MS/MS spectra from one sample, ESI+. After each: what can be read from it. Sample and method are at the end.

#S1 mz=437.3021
strong (>30%): 113.000 [CH6O4P+] 169.026 [C4H10O5P+]
medium (5-30%): 69.070 [C5H9+] 97.101 [C7H13+] 83.085 [C6H11+] 55.055 [C4H7+] 57.070 [C4H9+] 95.085 [C7H11+] 81.070 [C6H9+]
weak (<5%): 57.034 [C3H5O+] 71.086 [C5H11+] 111.117 [C8H15+] 75.044 67.054
Assignment: C22H46O6P+; most likely C22H45O6P as [M+H]+. No structure assigned. Class: Glycerophospholipids. Elutes at 346 s.
Chance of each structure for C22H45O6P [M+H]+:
  0.18 CCCCCCCCC=CCCCCCCCCOCC(O)COP(=O)(O)OC (in silico)
  0.82 something else

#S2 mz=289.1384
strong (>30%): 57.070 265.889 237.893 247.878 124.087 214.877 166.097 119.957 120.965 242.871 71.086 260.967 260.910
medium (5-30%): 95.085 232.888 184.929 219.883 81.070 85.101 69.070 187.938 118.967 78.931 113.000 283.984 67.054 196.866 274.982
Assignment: By mass alone: 166.097 C8H12N3O+, 124.087 C6H10N3+, 95.085 C7H11+, 85.101 C6H13+, 81.070 C6H9+, 71.086 C5H11+, 69.070 C5H9+, 67.054 C5H7+, 57.070 C4H9+. Elutes at 347 s.

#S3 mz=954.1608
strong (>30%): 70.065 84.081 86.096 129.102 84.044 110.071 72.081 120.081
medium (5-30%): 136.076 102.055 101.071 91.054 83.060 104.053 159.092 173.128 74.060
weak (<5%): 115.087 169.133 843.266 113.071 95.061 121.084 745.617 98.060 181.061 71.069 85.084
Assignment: By mass alone: 173.128 C8H17N2O2+, 159.092 C10H11N2+, 136.076 C8H10NO+, 129.102 C6H13N2O+, 120.081 C8H10N+, 110.071 C5H8N3+, 102.055 C4H8NO2+, 101.071 C4H9N2O+, 91.054 C7H7+, 86.096 C5H12N+, 84.081 C5H10N+, 84.044 C4H6NO+, 83.060 C4H7N2+, 74.060 C3H8NO+, 72.081 C4H10N+, 70.065 C4H8N+. Elutes at 352 s.

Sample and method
Source: Mus musculus
Acquired on: Q Exactive
Study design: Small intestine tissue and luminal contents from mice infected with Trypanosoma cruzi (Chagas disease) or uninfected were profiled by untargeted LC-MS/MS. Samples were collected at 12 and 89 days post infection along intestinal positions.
Sample metadata: method: C8 reverse phase, positive mode, Q Exactive ddMS2; distance from anus: 25 cm; treatment: uninfected control; health: healthy; time: 12 days post infection; setting: jejunum; material: small intestine tissue
Project: Mice GIMap Small-Intestine Positive
